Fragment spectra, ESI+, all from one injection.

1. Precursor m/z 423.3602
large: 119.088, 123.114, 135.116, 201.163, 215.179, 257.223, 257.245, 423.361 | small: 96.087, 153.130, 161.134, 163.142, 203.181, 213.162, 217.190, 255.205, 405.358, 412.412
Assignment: Tentative composition C30H47O+. This scan alone may not settle the call. Eluted at 8.2 min.

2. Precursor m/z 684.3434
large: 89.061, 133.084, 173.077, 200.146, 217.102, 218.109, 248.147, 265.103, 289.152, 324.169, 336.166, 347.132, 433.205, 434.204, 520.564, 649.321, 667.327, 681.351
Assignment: Composition C30H54NO16+; not identified further. This scan alone may not settle the call. Eluted at 4.2 min.

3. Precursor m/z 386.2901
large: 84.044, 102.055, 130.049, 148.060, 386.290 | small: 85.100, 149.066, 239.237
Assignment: Likely N-Palmitoyl glutamic acid, CCCCCCCCCCCCCCCC(=O)NC(CCC(=O)O)C(=O)O or a close isomer (C21H39NO5, [M+H]+). Likely class: Carboxylic acids and derivatives. Estimated probability 0.88. Eluted at 6.4 min.
Peak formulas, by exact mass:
84.044 = C4H6NO+
85.100 = C6H13+
102.055 = C4H8NO2+
130.049 = C5H8NO3+
148.060 = C5H10NO4+
239.237 = C16H31O+ (loss of C5H9NO4)
386.290 = C21H40NO5+ precursor
Structure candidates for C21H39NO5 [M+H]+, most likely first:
88% N-Palmitoyl glutamic acid, CCCCCCCCCCCCCCCC(=O)NC(CCC(=O)O)C(=O)O
12% not listed

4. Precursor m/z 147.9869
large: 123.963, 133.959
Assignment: Reads as inorganic or metal-containing ion. Estimated probability 0.80. Eluted at 10.5 min.

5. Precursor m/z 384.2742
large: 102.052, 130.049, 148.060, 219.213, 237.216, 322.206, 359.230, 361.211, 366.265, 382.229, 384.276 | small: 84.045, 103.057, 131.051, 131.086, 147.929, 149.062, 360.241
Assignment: Tentatively the lipid FA 16:1 amide of glutamic acid (C21H37NO5, [M+H]+). Estimated probability 0.58. Eluted at 6.0 min.
Peak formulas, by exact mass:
84.045 = C4H6NO+
130.049 = C5H8NO3+
148.060 = C5H10NO4+
384.276 = C21H38NO5+ precursor

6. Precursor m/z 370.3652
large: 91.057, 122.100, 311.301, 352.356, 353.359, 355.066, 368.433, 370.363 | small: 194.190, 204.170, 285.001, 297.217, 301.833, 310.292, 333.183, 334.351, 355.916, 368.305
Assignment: Tentative composition C23H48NO2+. This scan alone may not settle the call. Estimated probability 0.85. Eluted at 8.2 min.
Peak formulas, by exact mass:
194.190 = C13H24N+ (loss of C10H24O2)
352.356 = C23H46NO+ (loss of H2O)
370.363 = C23H48NO2+ precursor

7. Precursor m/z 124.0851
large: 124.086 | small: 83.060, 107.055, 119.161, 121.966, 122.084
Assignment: Composition C6H10N3+; not identified further. Eluted at 10.4 min.

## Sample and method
Sample origin: Homo sapiens
Acquired on: maXis
Study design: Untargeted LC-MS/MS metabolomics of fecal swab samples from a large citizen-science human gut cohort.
Clinical group: healthy
Material: feces
Extract: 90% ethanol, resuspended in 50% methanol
Project: AmericanGut3K dataset
Tags: Fecal
MassIVE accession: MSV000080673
